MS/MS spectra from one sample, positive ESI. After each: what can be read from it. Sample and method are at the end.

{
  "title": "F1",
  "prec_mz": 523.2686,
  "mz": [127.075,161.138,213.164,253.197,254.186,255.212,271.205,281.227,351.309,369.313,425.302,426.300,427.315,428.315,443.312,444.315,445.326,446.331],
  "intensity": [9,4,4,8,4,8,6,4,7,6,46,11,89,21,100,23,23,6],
  "ion": ["C7H11O2+","","C16H21+","","","","","","C23H43S+","C24H42NaO+","C26H42NaO3+","","C26H44NaO3+","","C26H44NaO4+","","",""]
}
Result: Tentative composition C26H44NaO7S+. tR 4.9 min.
Chance of each structure for C26H44O7S [M+Na]+: C=CC(CCC(C)C1CCC2C3C(O)CC4CC(O)CCC4(C)C3CC(O)C12C)OS(=O)(=O)O (in silico), p=0.14 | not listed, p=0.86

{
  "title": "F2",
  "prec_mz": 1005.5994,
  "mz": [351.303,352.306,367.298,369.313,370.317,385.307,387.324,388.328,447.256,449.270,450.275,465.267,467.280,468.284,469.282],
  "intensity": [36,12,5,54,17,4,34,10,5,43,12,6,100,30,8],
  "ion": ["C26H39+","","C26H39O+","C26H41O+","","C26H41O2+","C26H43O2+","","","","","","","",""]
}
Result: Tentative composition C52H93O14S2+. Another ion of the same compound would help confirm this. tR 4.9 min.

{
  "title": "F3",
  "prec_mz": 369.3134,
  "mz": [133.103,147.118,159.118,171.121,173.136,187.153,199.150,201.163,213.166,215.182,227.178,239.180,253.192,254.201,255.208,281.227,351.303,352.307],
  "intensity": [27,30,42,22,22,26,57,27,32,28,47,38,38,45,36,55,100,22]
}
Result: Precursor loses H2O to 351.303. tR 4.9 min.

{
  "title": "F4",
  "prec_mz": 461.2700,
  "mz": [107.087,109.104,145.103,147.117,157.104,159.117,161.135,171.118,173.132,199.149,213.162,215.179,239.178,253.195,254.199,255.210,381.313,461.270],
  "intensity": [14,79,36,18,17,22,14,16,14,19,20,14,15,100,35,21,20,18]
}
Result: Tentative composition C23H42O7P+. Possibly formed in the source. tR 5.1 min.

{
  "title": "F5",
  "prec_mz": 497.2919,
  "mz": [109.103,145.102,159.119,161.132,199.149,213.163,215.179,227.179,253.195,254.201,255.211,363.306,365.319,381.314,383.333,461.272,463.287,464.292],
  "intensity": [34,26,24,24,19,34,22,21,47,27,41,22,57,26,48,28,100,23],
  "ion": ["","C11H13+","C9H19S+","C12H17+","C15H19+","C16H21+","C16H23+","C17H23+","C19H25+","","C19H27+","C24H43S+","","C24H45OS+","","C27H41O4S+","",""]
}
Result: Ion formula C27H45O6S+; adduct and structure open. Likely class: Steroids and steroid derivatives. tR 5.2 min.

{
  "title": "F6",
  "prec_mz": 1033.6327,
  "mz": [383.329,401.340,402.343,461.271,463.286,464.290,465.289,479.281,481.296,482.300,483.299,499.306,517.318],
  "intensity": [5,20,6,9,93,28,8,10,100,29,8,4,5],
  "ion": ["C27H43O+","C27H45O2+","","","","","","","","","","",""]
}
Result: Tentative composition C54H97O14S2+. Likely class: Steroids and steroid derivatives. tR 5.2 min.

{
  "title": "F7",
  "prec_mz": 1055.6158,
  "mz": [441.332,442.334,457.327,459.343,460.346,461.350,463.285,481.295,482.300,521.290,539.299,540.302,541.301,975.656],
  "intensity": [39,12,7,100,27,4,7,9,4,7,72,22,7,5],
  "ion": ["","","","","","","","","","","","","","C54H96NaO11S+"]
}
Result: Tentative composition C54H96NaO14S2+. tR 5.3 min.

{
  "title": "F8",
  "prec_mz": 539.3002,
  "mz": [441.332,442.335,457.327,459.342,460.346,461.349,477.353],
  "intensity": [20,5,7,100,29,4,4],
  "ion": ["C27H46NaO3+","","C27H46NaO4+","C27H48NaO4+","","",""]
}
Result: Likely formula C27H48O7S ([M+Na]+, ion C27H48NaO7S+). Likely class: Steroids and steroid derivatives. tR 5.3 min.

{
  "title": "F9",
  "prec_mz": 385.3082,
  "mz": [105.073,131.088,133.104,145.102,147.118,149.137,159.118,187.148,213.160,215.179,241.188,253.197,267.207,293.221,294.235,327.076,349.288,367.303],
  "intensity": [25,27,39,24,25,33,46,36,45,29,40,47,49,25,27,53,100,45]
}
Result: Ion formula C26H41O2+; adduct and structure open. A better scan would help confirm this. Some main peaks are unassigned, so the spectrum may be mixed. tR 5.4 min.

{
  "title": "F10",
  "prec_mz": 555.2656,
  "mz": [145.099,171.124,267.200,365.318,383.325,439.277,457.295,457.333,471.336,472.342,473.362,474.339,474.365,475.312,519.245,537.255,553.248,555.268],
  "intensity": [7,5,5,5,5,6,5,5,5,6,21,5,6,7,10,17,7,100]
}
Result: Precursor loses H2O to 537.255, 2 H2O to 519.245, SO3 to 475.312. tR 5.4 min.

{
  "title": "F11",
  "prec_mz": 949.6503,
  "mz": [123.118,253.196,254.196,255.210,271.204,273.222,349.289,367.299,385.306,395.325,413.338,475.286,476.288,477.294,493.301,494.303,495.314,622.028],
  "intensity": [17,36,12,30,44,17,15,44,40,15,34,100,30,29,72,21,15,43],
  "ion": ["","C19H25+","","","","C19H29O+","","","","","","","","","","","",""]
}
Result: Ion formula C54H90N2NaO10+; adduct and structure open. A better scan would help confirm this. tR 5.5 min.

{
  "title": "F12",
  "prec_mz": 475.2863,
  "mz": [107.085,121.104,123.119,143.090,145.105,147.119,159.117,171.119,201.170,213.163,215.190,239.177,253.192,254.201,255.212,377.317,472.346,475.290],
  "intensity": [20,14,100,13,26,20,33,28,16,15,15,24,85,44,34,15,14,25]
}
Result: Low-mass fragments fit 159.117 C12H15+. tR 5.5 min.

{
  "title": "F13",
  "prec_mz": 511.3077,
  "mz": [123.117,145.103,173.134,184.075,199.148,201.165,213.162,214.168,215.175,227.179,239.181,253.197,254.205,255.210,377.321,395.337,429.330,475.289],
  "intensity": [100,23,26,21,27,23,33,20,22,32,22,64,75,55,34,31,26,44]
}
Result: Precursor loses 2 H2O to 475.289. Low-mass fragments fit 123.117 C9H15+. tR 5.5 min.

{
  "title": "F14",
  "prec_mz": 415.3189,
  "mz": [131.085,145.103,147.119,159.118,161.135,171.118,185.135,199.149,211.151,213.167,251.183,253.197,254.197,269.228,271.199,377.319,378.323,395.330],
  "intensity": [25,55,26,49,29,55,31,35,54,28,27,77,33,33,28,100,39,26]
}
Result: Ion formula C27H43O3+; adduct and structure open. A better scan would help confirm this. Some main peaks are unassigned, so the spectrum may be mixed. tR 5.5 min.

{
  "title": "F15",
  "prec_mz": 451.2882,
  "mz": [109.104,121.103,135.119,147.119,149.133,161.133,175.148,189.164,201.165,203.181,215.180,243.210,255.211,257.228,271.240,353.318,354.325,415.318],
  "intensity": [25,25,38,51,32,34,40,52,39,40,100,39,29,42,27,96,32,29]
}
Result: Low-mass fragments fit 161.133 C12H17+, 149.133 C11H17+. tR 5.5 min.

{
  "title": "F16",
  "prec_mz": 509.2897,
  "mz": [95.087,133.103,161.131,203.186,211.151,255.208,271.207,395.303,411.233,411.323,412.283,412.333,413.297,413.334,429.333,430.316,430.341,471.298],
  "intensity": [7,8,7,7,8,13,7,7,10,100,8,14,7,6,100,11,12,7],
  "ion": ["C7H11+","C7H17S+","","","C13H23S+","","","","","C26H44NaO2+","","","","","C26H46NaO3+","","",""]
}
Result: [M+Na]+ of C26H46O6S; a weak lead is CC(CCCCCOS(=O)(=O)O)C1CCC2C3C(O)CC4CC(O)CCC4(C)C3CCC12C or something close to it. Likely class: Steroids and steroid derivatives. tR 5.7 min.
Chance of each structure for C26H46O6S [M+Na]+: CC(CCCCCOS(=O)(=O)O)C1CCC2C3C(O)CC4CC(O)CCC4(C)C3CCC12C, p=0.10 | not listed, p=0.90

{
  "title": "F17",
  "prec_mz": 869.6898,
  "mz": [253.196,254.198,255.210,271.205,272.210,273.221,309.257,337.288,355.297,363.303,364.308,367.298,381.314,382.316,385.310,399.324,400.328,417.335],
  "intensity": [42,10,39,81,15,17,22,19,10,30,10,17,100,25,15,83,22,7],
  "ion": ["C19H25+","","C19H27+","C19H27O+","","C19H29O+","C23H33+","C25H37+","C25H39O+","C27H39+","","C26H39O+","C27H41O+","","C26H41O2+","C27H43O2+","","C27H45O3+"]
}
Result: Tentative composition C54H93O8+. Another ion of the same compound would help confirm this. tR 5.7 min.

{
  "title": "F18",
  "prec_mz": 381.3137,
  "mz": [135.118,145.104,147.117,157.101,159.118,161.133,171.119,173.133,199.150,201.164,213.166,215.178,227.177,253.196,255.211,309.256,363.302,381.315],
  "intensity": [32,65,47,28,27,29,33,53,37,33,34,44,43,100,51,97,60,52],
  "ion": ["","","C11H15+","C12H13+","C12H15+","C12H17+","","C13H17+","C15H19+","C15H21+","","C16H23+","C17H23+","C19H25+","C19H27+","C23H33+","C27H39+","precursor"]
}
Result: Tentative composition C27H41O+. tR 5.7 min.

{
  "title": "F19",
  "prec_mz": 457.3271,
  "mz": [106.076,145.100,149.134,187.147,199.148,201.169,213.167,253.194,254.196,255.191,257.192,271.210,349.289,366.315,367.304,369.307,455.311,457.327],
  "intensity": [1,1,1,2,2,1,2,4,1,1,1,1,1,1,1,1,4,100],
  "ion": ["","","","","C15H19+","","","","","C13H28NaO3+","C18H25O+","","","","","","","precursor"]
}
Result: Ion formula C27H46NaO4+; adduct and structure open. Likely class: Steroids and steroid derivatives. Another ion of the same compound would help confirm this. tR 5.7 min.

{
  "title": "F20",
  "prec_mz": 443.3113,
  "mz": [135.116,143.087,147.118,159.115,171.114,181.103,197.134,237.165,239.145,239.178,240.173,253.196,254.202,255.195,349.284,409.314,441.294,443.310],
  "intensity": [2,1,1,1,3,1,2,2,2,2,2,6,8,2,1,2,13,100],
  "ion": ["C10H15+","","","","","C14H13+","C15H17+","C18H21+","C17H19O+","C18H23+","","C19H25+","","C15H27O3+","","","","precursor"]
}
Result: Tentative composition C28H43O4+. A better scan would help confirm this. tR 5.8 min.

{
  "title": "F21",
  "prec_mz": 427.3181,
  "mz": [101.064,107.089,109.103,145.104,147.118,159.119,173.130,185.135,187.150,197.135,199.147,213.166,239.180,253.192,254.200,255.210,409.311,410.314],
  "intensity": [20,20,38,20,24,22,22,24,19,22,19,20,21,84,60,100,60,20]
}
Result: Ion formula C28H43O3+; adduct and structure open. tR 5.8 min.

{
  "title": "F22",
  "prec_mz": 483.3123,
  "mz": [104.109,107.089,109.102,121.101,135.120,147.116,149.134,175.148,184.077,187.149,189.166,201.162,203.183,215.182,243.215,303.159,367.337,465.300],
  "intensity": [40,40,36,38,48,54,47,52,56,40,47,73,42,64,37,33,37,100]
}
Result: Precursor loses H2O to 465.300. Low-mass fragments fit 149.134 C11H17+, 109.102 C8H13+. tR 6.1 min.

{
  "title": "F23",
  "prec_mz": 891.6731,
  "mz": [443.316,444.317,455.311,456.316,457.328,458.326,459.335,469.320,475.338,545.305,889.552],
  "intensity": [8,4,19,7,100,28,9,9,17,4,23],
  "ion": ["","","","","","","","","","C29H46NaO8+",""]
}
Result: Tentative composition C54H92NaO8+. tR 6.1 min.

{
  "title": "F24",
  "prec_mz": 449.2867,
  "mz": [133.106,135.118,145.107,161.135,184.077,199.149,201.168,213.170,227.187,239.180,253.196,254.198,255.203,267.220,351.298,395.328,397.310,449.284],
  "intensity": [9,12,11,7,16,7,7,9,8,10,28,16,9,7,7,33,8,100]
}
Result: Low-mass fragments fit 135.118 C10H15+. tR 6.2 min.

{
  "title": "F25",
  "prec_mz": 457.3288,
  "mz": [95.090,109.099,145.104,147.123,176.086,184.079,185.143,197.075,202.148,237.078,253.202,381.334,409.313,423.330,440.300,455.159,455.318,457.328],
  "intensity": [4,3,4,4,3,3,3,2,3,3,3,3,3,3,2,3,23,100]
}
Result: Ion formula C29H45O4+; adduct and structure open. A better scan would help confirm this. tR 6.2 min.

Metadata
Source given for the study: animalia
Instrument: maXis
Preparation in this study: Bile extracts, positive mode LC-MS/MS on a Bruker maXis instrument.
Method: positive mode LC-MS/MS, maXis
Material: bile
Dataset: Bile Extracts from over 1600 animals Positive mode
Tags: Bile Acids, Animals, Bile Salts
Repository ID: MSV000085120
